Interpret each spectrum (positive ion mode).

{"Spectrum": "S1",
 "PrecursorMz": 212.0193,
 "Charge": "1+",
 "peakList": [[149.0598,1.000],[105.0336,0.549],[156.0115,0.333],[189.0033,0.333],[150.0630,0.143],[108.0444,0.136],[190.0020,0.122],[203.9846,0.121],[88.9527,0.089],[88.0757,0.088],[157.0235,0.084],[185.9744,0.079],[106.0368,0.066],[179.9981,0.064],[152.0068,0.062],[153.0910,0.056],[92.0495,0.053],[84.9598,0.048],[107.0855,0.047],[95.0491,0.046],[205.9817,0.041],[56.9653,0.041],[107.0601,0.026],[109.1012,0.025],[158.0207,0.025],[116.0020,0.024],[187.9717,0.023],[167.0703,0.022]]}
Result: Fragments with one fitting formula: 108.0444 C6H6NO+. Formula: undetermined. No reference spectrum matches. It comes off at 127 s.

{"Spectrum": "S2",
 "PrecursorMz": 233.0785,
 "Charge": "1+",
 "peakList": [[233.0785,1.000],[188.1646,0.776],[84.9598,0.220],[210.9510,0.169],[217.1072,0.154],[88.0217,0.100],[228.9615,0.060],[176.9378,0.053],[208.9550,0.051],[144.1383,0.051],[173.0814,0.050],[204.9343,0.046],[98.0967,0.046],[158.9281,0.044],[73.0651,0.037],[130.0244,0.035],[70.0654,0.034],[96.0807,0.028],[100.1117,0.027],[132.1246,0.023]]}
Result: Likely inorganic or metal-containing ion. A better scan would help confirm this. It comes off at 129 s.

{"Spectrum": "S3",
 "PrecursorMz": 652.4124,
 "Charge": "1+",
 "peakList": [[89.0598,1.000,"C4H9O2+ (*CCOCCO)"],[133.0861,0.696,"C6H13O3+ (*CCOCCOCCO)"],[177.1124,0.155,"C8H17O4+ (*CCOCCOCCOCCO)"],[499.2520,0.072],[368.2282,0.071],[169.9563,0.070,"CNO9+"],[122.1078,0.064],[87.0441,0.064,"C4H7O2+"],[89.0825,0.062],[153.8787,0.062]]}
Result: [M+NH4]+ of C28H58O15, probably HO-PEG14-OH, OCCOCCOCCOCCOCCOCCOCCOCCOCCOCCOCCOCCOCCOCCO. Likely class: Organooxygen compounds. It comes off at 130 s.
Ranked candidates for C28H58O15 [M+NH4]+: HO-PEG14-OH, OCCOCCOCCOCCOCCOCCOCCOCCOCCOCCOCCOCCOCCOCCO, p=0.84; something else, p=0.16

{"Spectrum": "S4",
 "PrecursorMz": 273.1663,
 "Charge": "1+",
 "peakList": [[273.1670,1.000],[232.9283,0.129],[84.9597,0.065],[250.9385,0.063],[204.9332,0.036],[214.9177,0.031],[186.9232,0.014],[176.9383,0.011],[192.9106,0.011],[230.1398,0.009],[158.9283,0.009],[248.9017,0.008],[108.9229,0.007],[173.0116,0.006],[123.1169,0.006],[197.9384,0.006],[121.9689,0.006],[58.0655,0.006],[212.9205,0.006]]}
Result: Likely inorganic or metal-containing ion. It comes off at 128 s.

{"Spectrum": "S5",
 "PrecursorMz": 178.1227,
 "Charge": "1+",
 "peakList": [[178.1227,1.000,"C11H16NO+ precursor"],[119.0492,0.432,"C8H7O+ (*CC(=O)c1ccccc1)"],[58.0656,0.182,"C3H8N+ dimethyliminium"],[91.0543,0.098,"C7H7+"],[105.0335,0.086,"C7H5O+ benzoyl"],[73.0287,0.042],[128.9507,0.038],[120.0526,0.037],[146.9619,0.034],[155.9746,0.029],[55.9349,0.022],[149.0119,0.020],[135.9451,0.018],[147.0439,0.017],[88.0215,0.014],[149.0234,0.012]]}
Result: [M]+ of C11H16NO, probably trimethyl(phenacyl)azanium, C[N+](C)(C)CC(=O)c1ccccc1. It comes off at 120 s.
Ranked candidates for C11H16NO [M]+: trimethyl(phenacyl)azanium, C[N+](C)(C)CC(=O)c1ccccc1, p=0.77; something else, p=0.23

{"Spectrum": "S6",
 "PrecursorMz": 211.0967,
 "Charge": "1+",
 "peakList": [[149.0598,1.000,"C9H9O2+ (*CCOC(=O)c1ccccc1)"],[105.0336,0.532,"C7H5O+ benzoyl"],[150.0633,0.128],[168.0771,0.073],[88.9528,0.066],[106.0368,0.039],[147.9897,0.038],[95.0493,0.032],[80.9481,0.032],[84.9598,0.031],[152.0066,0.030],[56.9654,0.029]]}
Result: [M+H]+ of C11H14O4, probably 2-(2-Hydroxyethoxy)ethyl benzoate, O=C(OCCOCCO)c1ccccc1. Likely class: Benzene and substituted derivatives. It comes off at 129 s.
Ranked candidates for C11H14O4 [M+H]+: 2-(2-Hydroxyethoxy)ethyl benzoate, O=C(OCCOCCO)c1ccccc1, p=0.73; something else, p=0.27

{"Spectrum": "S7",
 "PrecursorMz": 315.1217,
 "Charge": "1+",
 "peakList": [[149.0599,1.000,"C9H9O2+ (*CCOC(=O)c1ccccc1)"],[105.0336,0.162,"C7H5O+ benzoyl"],[150.0632,0.102]]}
Result: [M+H]+ of C18H18O5, probably Diethylene glycol dibenzoate, O=C(OCCOCCOC(=O)c1ccccc1)c1ccccc1. It comes off at 121 s.
Ranked candidates for C18H18O5 [M+H]+: Diethylene glycol dibenzoate, O=C(OCCOCCOC(=O)c1ccccc1)c1ccccc1, p=0.84; something else, p=0.16

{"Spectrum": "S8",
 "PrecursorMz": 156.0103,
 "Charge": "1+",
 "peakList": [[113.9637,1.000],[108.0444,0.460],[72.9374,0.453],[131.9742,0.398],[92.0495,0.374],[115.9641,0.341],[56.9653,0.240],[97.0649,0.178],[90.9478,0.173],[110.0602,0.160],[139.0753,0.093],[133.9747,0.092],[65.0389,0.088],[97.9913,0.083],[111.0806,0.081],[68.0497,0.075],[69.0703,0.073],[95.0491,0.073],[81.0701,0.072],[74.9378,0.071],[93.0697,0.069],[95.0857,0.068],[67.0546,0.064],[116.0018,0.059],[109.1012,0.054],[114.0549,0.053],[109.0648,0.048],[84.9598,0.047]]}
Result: Ion C6H6NO2S+, likely [M+H]+ of C6H5NO2S; structure open. Some main peaks are unassigned, so the spectrum may be mixed. It comes off at 127 s.

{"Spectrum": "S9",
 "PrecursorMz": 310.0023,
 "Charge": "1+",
 "peakList": [[89.0600,1.000,"C4H9O2+"],[310.0036,0.386,"C10H10ClN3NaO3S+ precursor"],[73.0288,0.349,"C3H5O2+"],[81.0699,0.322,"C6H9+"],[156.1028,0.306],[202.1058,0.270],[123.1164,0.262],[138.0915,0.245],[183.1012,0.239],[232.9296,0.229]]}
Result: Tentatively Cc1onc(NS(=O)(=O)c2ccc(N)cc2)c1Cl (C10H10ClN3O3S, [M+Na]+). This ion alone may not settle the call. It comes off at 128 s.

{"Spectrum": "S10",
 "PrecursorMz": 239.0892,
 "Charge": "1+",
 "peakList": [[239.0890,1.000,"C10H16NaO5+ precursor"],[105.0336,0.157,"C7H5O+"],[89.0598,0.112,"C4H9O2+"],[163.0753,0.111,"C10H11O2+"],[59.0496,0.080,"C3H7O+"],[133.0860,0.055,"C6H13O3+"],[87.0441,0.032,"C4H7O2+"],[195.1221,0.022],[73.0287,0.018,"C3H5O2+"],[164.0791,0.017],[84.9599,0.010],[149.0599,0.009,"C9H9O2+"],[81.0702,0.006],[95.0856,0.005],[106.0367,0.005]]}
Result: Tentatively Lactone G (AA-DEG), O=C1CCCCC(=O)OCCOCCO1 (C10H16O5, [M+Na]+). This ion alone may not settle the call. It comes off at 123 s.

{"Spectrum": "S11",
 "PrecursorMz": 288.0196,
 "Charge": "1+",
 "peakList": [[156.0114,1.000,"C6H6NO2S+"],[108.0444,0.400,"C6H6NO+"],[92.0495,0.261,"C6H6N+"],[158.0068,0.183],[157.0150,0.103],[132.0137,0.037],[109.0478,0.036],[68.0498,0.030],[110.0600,0.029],[288.0199,0.028,"C10H11ClN3O3S+ precursor"],[93.0528,0.023],[65.0389,0.020]]}
Result: Tentatively Cc1onc(NS(=O)(=O)c2ccc(N)cc2)c1Cl (C10H10ClN3O3S, [M+H]+). It comes off at 127 s.
Ranked candidates for C10H10ClN3O3S [M+H]+: Cc1onc(NS(=O)(=O)c2ccc(N)cc2)c1Cl, p=0.67; something else, p=0.33

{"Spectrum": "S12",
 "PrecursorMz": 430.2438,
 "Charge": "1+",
 "peakList": [[216.1232,1.000,"C10H18NO4+"],[123.1168,0.295,"C9H15+"],[430.2436,0.257,"C21H36NO8+ precursor"],[159.0652,0.251,"C7H11O4+ (*CCOC(=O)CCC(=O)OC)"],[115.0390,0.111,"C5H7O3+ (*C(=O)CCC(=O)OC)"],[217.1266,0.107],[81.0700,0.082,"C6H9+"],[102.0914,0.081,"C5H12NO+"],[84.0809,0.068,"C5H10N+ tetrahydropyridinium (piperidine type)"],[99.0441,0.048,"C5H7O2+"],[176.0917,0.044,"C7H14NO4+"],[242.1386,0.036],[124.1202,0.026],[160.0689,0.022]]}
Result: [M+H]+ of C21H35NO8, probably COC(=O)CCC(=O)OCCN1C(C)(C)CC(OC(=O)CCC(=O)OC)CC1(C)C. Likely class: Carboxylic acids and derivatives. It comes off at 131 s.
Ranked candidates for C21H35NO8 [M+H]+: COC(=O)CCC(=O)OCCN1C(C)(C)CC(OC(=O)CCC(=O)OC)CC1(C)C, p=0.78; something else, p=0.22

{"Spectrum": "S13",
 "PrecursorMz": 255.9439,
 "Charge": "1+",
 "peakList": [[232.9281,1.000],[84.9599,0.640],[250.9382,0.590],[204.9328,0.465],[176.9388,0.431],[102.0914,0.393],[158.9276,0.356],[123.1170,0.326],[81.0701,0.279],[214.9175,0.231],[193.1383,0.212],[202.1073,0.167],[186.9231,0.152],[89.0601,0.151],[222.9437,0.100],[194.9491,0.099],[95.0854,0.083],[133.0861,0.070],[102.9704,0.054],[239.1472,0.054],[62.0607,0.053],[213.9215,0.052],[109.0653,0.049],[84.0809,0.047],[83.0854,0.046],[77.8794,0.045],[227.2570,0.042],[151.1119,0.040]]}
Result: Likely inorganic or metal-containing ion. It comes off at 125 s.

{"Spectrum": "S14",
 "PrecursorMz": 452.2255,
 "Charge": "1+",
 "peakList": [[298.2005,1.000,"C16H28NO4+"],[84.0810,0.756,"C5H10N+"],[166.1593,0.325,"C11H20N+"],[123.1167,0.238,"C9H15+"],[452.2258,0.200,"C21H35NNaO8+ precursor"],[299.2031,0.184],[143.0930,0.051],[122.0596,0.045,"C7H8NO+"],[230.7706,0.041],[56.0603,0.034]]}
Result: Tentatively COC(=O)CCC(=O)OCCN1C(C)(C)CC(OC(=O)CCC(=O)OC)CC1(C)C (C21H35NO8, [M+Na]+). It comes off at 132 s.
Ranked candidates for C21H35NO8 [M+Na]+: COC(=O)CCC(=O)OCCN1C(C)(C)CC(OC(=O)CCC(=O)OC)CC1(C)C, p=0.52; something else, p=0.48

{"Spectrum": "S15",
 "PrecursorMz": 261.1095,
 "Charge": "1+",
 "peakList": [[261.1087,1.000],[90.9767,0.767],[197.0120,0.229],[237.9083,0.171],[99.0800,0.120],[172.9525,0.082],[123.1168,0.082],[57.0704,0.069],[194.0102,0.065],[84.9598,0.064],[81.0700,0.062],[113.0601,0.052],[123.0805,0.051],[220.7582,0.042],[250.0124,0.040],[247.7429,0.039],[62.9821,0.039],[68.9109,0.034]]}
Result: Ion formula C13H18NaO4+; adduct and structure open. This ion alone may not settle the call. It comes off at 133 s.

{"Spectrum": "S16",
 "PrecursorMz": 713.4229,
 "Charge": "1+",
 "peakList": [[216.1233,1.000,"C10H18NO4+"],[84.0810,0.301,"C5H10N+"],[123.1168,0.277,"C9H15+"],[159.0654,0.252,"C7H11O4+"],[298.2008,0.225,"C16H28NO4+"],[81.0700,0.106,"C6H9+"],[115.0391,0.106,"C5H7O3+"],[217.1269,0.087],[102.0914,0.078,"C5H12NO+"],[166.1593,0.069,"C11H20N+"],[202.1073,0.064,"C9H16NO4+"],[499.3040,0.063],[713.4150,0.059,"C36H61N2O12+ precursor"],[242.1390,0.056,"C12H20NO4+"],[285.1786,0.053],[99.0442,0.038],[299.2070,0.024]]}
Result: Best ion formula, uncertain: C36H61N2O12+. It comes off at 131 s.

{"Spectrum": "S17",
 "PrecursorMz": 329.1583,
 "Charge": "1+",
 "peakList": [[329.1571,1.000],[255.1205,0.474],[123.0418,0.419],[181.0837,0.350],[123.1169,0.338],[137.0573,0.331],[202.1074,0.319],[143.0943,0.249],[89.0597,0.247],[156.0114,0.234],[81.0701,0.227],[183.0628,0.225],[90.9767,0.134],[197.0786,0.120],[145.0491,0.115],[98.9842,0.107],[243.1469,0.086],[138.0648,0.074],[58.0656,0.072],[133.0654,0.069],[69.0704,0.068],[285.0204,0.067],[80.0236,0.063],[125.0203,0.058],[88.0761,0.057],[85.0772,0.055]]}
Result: Fragments with one fitting formula: 123.1169 C9H15+, 89.0597 C4H9O2+, 88.0761 C4H10NO+, 81.0701 C6H9+, 69.0704 C5H9+, 58.0656 C3H8N+. Often a marker: 89.0597 (polyethylene glycol unit); isomers are possible. Formula: undetermined. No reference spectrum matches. It comes off at 130 s.

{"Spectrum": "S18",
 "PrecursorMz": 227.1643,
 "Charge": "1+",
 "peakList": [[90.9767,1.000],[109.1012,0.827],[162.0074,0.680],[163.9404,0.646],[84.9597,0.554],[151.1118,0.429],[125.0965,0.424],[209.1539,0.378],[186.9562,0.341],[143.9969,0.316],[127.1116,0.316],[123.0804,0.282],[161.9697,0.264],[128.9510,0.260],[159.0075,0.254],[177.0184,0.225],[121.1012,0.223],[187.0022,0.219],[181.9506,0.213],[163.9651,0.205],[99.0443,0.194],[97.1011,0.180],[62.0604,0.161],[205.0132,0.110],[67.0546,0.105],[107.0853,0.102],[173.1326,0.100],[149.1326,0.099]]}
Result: Ion C13H23O3+, likely [M+H]+ of C13H22O3; structure open. Some main peaks are unassigned, so the spectrum may be mixed. It comes off at 132 s.

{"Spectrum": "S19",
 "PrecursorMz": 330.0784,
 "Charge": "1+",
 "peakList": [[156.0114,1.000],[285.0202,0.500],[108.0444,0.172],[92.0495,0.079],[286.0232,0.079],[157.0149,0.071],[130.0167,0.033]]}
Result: Precursor loses C2H7N to 285.0202. Fragments with one fitting formula: 108.0444 C6H6NO+, 92.0495 C6H6N+. Formula: undetermined. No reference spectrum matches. It comes off at 127 s.

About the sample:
Acquired on: Q Exactive
Study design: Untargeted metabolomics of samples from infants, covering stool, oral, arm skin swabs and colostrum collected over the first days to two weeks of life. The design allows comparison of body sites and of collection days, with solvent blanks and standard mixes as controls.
Run type: blank
Method: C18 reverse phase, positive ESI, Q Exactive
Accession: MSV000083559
